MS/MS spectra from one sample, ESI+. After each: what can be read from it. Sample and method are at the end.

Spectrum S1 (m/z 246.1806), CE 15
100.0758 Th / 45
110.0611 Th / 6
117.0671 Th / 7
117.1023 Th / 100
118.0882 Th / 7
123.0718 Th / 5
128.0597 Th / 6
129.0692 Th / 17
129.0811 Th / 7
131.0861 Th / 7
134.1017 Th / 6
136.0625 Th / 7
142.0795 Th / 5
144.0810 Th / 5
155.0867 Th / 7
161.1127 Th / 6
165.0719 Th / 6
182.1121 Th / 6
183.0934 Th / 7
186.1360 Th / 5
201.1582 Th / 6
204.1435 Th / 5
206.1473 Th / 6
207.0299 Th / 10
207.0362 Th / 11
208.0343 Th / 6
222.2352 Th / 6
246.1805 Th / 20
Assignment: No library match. Ranked ion formulas (unconfirmed): C11H24N3O3+ 0.64. Top candidate: [M+H]+ of C11H23N3O3. Under C11H24N3O3+: assigned ions: 131.0861 C10H11+, 129.0692 C10H9+, 117.1023 C5H13N2O+, 100.0758 C5H10NO+. The spectrum may be mixed. Eluted at 5.6 min.

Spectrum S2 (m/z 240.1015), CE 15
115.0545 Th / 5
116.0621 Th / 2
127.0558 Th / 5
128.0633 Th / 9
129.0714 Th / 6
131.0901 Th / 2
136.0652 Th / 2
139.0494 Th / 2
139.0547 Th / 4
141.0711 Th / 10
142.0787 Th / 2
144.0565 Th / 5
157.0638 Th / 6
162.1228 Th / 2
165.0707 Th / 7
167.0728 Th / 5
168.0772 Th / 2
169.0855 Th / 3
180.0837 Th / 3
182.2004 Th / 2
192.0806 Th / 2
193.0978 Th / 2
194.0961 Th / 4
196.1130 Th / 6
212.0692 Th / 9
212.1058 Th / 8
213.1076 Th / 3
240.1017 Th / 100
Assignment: Best ion formula, uncertain: C15H14NO2+. The spectrum may be mixed. Eluted at 5.6 min.

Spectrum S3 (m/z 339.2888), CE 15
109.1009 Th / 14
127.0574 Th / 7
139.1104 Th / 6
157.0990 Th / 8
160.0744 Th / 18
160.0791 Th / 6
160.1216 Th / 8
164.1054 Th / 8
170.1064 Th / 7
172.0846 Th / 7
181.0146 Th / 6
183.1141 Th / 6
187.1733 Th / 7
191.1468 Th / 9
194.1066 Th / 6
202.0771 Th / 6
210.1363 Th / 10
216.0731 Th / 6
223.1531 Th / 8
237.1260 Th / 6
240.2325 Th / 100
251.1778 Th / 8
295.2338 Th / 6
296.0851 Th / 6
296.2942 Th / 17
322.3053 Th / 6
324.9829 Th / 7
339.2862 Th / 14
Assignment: Best ion formula, uncertain: C21H39O3+. Possibly formed in the source. Much of the strong signal is not assigned to this ion. Eluted at 5.6 min.

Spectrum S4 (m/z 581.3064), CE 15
107.0851 Th / 15 [C8H11+]
109.1007 Th / 8 [C8H13+]
111.0286 Th / 9 [C2H7O5+]
121.1050 Th / 7
135.1176 Th / 7 [C10H15+]
149.1326 Th / 10 [C11H17+]
155.0107 Th / 100 [C3H8O5P+]
174.0659 Th / 9
199.1377 Th / 8
207.2118 Th / 6 [C15H27+]
207.2660 Th / 7
249.3069 Th / 7
265.2470 Th / 14
265.2541 Th / 18 [C18H33O+]
266.2528 Th / 7
299.1479 Th / 7 [C15H23O6+]
317.0589 Th / 9
317.0642 Th / 13
339.2879 Th / 99 [C21H39O3+]
339.2973 Th / 27
340.2899 Th / 22
341.3030 Th / 50
393.2090 Th / 6
394.2431 Th / 6
421.2654 Th / 8
427.3022 Th / 12
445.2914 Th / 24 [C20H46O8P+]
523.2266 Th / 8
Assignment: Tentatively the lipid LPI 18:1 (C27H51O12P, [M+H-H2O]+). Confidence 0.58. Eluted at 5.6 min.

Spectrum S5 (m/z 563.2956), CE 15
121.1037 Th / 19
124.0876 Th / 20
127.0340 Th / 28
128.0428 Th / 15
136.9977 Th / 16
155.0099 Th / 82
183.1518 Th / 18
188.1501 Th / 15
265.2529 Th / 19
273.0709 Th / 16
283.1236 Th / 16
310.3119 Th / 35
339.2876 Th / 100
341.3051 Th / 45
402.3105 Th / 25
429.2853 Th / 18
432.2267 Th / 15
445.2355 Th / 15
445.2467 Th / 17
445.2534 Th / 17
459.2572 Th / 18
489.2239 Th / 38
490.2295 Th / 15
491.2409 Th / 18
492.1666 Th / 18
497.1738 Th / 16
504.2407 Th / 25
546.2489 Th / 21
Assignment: Best ion formula, uncertain: C27H48O10P+. Another ion of the same compound would help confirm this. Eluted at 5.7 min.

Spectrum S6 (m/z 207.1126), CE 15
103.0546 Th / 46 [C8H7+]
107.0497 Th / 4
120.0809 Th / 100 [C8H10N+]
121.0839 Th / 18
131.0484 Th / 5 [C9H7O+]
134.0596 Th / 3
135.0901 Th / 2
148.0776 Th / 3
149.0830 Th / 2
151.0954 Th / 2
161.1055 Th / 3
163.0995 Th / 3
165.1116 Th / 4
167.0860 Th / 3
176.1087 Th / 5
177.1161 Th / 3
177.1357 Th / 3
178.1235 Th / 7
179.0846 Th / 5
179.1277 Th / 3
192.0938 Th / 3
192.1392 Th / 35
193.1446 Th / 16
194.1173 Th / 3
194.1507 Th / 4
207.1143 Th / 3 [C11H15N2O2+ (precursor)]
Assignment: Best ion formula, uncertain: C11H15N2O2+. The call may need more than this one scan. Confidence 0.77. Eluted at 5.7 min.
Chance of each structure for C11H14N2O2 [M+H]+: CC(=N)NC(Cc1ccccc1)C(=O)O (in silico): 0.14; something else: 0.86

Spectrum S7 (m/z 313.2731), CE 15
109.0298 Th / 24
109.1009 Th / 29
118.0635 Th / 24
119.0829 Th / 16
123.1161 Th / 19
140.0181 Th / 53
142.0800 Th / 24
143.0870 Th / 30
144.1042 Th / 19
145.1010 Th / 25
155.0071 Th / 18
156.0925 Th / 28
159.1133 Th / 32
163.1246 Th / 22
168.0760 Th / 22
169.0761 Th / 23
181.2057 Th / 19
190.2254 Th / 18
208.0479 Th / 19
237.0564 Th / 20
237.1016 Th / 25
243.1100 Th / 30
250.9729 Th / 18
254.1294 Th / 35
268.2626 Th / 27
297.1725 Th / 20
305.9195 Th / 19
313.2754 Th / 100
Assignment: Best ion formula, uncertain: C19H37O3+. The call may need more than this one scan. Much of the strong signal is not assigned to this ion. Eluted at 5.7 min.

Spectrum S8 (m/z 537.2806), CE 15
139.0832 Th / 4
147.0679 Th / 4
148.0030 Th / 9
155.0097 Th / 33 [C3H8O5P+]
165.0720 Th / 4
183.1544 Th / 4
226.0156 Th / 4
252.1883 Th / 6
281.0532 Th / 10
282.0608 Th / 4
282.2884 Th / 5
283.0539 Th / 4
313.2732 Th / 100 [C19H37O3+]
314.2664 Th / 6
314.2781 Th / 33
315.2724 Th / 4
326.9624 Th / 4
329.6548 Th / 7
357.1754 Th / 6
402.2709 Th / 4
402.4828 Th / 6
413.2628 Th / 8
416.0357 Th / 5
460.2506 Th / 6
494.4236 Th / 4
502.2597 Th / 5
537.2763 Th / 4 [C25H46O10P+ (precursor)]
537.2873 Th / 5 [C25H46O10P+ (precursor)]
Assignment: Tentatively the lipid LPI 16:0 (C25H49O12P, [M+H-2H2O]+). Confidence 0.58. Eluted at 5.8 min.

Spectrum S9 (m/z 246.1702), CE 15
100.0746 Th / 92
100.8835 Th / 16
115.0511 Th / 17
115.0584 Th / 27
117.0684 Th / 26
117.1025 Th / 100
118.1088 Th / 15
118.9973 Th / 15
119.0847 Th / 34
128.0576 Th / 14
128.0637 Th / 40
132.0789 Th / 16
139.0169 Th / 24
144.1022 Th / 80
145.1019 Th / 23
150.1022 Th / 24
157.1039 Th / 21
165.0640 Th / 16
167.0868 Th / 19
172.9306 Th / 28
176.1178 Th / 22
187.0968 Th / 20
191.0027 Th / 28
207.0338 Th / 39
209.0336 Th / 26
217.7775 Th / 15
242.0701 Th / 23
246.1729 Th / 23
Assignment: Best ion formula, uncertain: C12H24NO4+. A better scan would help confirm this. Much of the strong signal is not assigned to this ion. Eluted at 5.8 min.

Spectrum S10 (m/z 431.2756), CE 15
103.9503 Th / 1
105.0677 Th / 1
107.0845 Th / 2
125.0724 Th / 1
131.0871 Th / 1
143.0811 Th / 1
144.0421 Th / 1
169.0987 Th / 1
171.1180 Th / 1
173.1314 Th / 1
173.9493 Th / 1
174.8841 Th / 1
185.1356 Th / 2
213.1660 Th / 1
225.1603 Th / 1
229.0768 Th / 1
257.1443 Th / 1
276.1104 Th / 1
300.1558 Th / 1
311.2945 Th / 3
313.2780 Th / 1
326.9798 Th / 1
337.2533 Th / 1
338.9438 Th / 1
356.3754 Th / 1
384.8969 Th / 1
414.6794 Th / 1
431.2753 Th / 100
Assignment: Best ion formula, uncertain: C24H40NaO5+. Eluted at 5.9 min.

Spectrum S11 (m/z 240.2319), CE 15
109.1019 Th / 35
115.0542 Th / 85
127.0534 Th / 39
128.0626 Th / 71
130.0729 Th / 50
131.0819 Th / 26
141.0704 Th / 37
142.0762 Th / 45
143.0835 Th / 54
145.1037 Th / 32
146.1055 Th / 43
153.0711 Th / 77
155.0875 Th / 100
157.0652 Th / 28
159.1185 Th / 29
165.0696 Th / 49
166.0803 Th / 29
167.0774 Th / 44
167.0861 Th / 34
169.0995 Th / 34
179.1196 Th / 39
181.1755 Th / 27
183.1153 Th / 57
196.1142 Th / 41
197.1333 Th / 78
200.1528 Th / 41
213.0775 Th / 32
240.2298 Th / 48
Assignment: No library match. No formula scored well. Small ions: 109.1019 C8H13+. The spectrum may be mixed. Eluted at 5.9 min.

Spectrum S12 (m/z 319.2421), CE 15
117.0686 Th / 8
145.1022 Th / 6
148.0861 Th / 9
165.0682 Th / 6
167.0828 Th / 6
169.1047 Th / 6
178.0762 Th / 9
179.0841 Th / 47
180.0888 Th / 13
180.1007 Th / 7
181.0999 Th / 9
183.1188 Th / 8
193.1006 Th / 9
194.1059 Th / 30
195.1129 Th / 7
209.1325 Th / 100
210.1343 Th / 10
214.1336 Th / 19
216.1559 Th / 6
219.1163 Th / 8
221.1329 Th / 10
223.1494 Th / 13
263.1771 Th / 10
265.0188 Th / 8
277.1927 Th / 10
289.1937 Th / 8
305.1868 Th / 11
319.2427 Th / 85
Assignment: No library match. No formula scored well. Eluted at 5.9 min.

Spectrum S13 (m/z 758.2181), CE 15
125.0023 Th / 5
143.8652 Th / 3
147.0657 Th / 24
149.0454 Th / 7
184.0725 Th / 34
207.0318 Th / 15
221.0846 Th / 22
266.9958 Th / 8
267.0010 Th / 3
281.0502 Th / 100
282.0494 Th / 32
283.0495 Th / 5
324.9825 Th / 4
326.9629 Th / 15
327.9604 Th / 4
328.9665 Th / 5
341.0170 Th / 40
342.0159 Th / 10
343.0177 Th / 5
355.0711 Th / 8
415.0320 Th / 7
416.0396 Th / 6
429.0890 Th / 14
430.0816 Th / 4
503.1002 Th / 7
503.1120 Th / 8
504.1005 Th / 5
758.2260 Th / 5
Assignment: Likely siloxane background ion. Confidence 0.95. Eluted at 5.9 min.

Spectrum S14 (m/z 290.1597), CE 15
101.0234 Th / 100 [C4H5O3+]
119.0622 Th / 9
119.0845 Th / 7
124.0751 Th / 8 [C7H10NO+]
129.0540 Th / 25 [C6H9O3+]
132.0794 Th / 8
134.1190 Th / 8
136.0554 Th / 9
144.1027 Th / 78 [C7H14NO2+]
146.0979 Th / 8
156.1027 Th / 8 [C8H14NO2+]
158.0980 Th / 10
159.0637 Th / 7
162.0882 Th / 9
173.0909 Th / 8
178.0511 Th / 9
185.0434 Th / 7
189.0999 Th / 8
190.1179 Th / 12
194.1080 Th / 11
208.0946 Th / 7
215.0879 Th / 7
218.1274 Th / 8
248.9857 Th / 11
262.1160 Th / 11
265.2265 Th / 10
281.3245 Th / 10
290.1603 Th / 56 [C13H24NO6+ (precursor)]
Assignment: Ion C13H24NO6+, likely [M+H]+ of C13H23NO6; structure open. A better scan would help confirm this. Confidence 0.80. Eluted at 6.0 min.
Chance of each structure for C13H23NO6 [M+H]+: CCOC(=O)CCC(=O)OC(CC(=O)[O-])C[N+](C)(C)C: 0.46; something else: 0.54

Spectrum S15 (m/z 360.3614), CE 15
105.0726 Th / 5
107.0865 Th / 5 [C8H11+]
109.1005 Th / 5 [C8H13+]
119.0852 Th / 16 [C9H11+]
129.0538 Th / 6
129.0712 Th / 5
131.0860 Th / 9 [C10H11+]
132.0830 Th / 6
133.1036 Th / 6
156.0910 Th / 6
159.0785 Th / 6
164.1107 Th / 6
172.1334 Th / 5
175.1479 Th / 4 [C13H19+]
185.1088 Th / 4
193.1051 Th / 5
196.1364 Th / 5
199.1506 Th / 5
211.1230 Th / 6
212.1296 Th / 10
238.0414 Th / 4
268.2996 Th / 100 [C18H38N+]
269.3031 Th / 16
284.1458 Th / 5
285.0603 Th / 5
303.0826 Th / 5
347.3116 Th / 5
360.3596 Th / 69 [C25H46N+ (precursor)]
Assignment: Tentatively Cetalkonium, CCCCCCCCCCCCCCCC[N+](C)(C)Cc1ccccc1 or a related isomer (C25H46N, [M]+). Confidence 0.58. Eluted at 6.0 min.
Chance of each structure for C25H46N [M]+: Cetalkonium, CCCCCCCCCCCCCCCC[N+](C)(C)Cc1ccccc1: 0.58; benzyl-diethyl-tetradecylazanium, CCCCCCCCCCCCCC[N+](CC)(CC)Cc1ccccc1: 0.03; something else: 0.39

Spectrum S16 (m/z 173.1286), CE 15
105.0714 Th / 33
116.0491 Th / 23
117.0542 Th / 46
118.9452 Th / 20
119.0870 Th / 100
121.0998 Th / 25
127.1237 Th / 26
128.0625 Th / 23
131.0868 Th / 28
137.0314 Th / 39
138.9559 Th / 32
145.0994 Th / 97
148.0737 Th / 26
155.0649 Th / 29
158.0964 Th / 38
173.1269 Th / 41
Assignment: Best ion formula, uncertain: C8H17N2O2+. A better scan would help confirm this. Much of the strong signal is not assigned to this ion. Eluted at 6.0 min.

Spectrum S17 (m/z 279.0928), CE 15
123.0775 Th / 2
129.0708 Th / 3
134.0720 Th / 4
145.0887 Th / 2
148.0643 Th / 3
154.0741 Th / 2
171.0365 Th / 12
172.0390 Th / 2
173.0512 Th / 16
174.0550 Th / 5
183.0346 Th / 4
192.9766 Th / 2
201.0460 Th / 100 [C12H10OP+]
202.0500 Th / 16
207.0328 Th / 2
234.1843 Th / 2
248.9893 Th / 5
262.1829 Th / 2
279.0925 Th / 46 [C18H16OP+ (precursor)]
Assignment: Tentatively Triphenylphosphine oxide, O=P(c1ccccc1)(c1ccccc1)c1ccccc1 (C18H15OP, [M+H]+). Class: Benzene and substituted derivatives. A better scan would help confirm this. Confidence 0.54. Eluted at 6.1 min.
Chance of each structure for C18H15OP [M+H]+: Triphenylphosphine oxide, O=P(c1ccccc1)(c1ccccc1)c1ccccc1: 0.54; something else: 0.46

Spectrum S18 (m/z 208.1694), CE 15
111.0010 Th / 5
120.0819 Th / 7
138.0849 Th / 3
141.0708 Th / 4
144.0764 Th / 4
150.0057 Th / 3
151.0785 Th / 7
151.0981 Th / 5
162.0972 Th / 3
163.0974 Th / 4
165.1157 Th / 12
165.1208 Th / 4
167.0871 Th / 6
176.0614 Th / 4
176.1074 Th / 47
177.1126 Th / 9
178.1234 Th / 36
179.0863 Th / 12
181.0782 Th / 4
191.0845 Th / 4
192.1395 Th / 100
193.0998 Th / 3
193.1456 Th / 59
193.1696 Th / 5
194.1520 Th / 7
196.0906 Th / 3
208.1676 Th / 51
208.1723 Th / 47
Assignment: Best ion formula, uncertain: C13H22NO+. A better scan would help confirm this. Eluted at 6.1 min.

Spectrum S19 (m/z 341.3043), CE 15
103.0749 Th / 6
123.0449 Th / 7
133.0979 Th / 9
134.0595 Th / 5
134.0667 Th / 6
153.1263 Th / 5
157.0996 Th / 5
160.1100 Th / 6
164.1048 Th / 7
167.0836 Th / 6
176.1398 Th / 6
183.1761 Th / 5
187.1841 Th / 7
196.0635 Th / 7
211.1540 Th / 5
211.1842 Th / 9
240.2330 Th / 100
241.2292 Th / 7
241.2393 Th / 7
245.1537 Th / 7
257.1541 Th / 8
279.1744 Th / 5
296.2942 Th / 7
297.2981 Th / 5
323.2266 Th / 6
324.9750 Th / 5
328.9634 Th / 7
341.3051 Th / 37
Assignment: Best ion formula, uncertain: C21H41O3+. Possibly formed in the source. Much of the strong signal is not assigned to this ion. Eluted at 6.1 min.

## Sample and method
Mass spectrometer: Waters SYNAPT G2-S
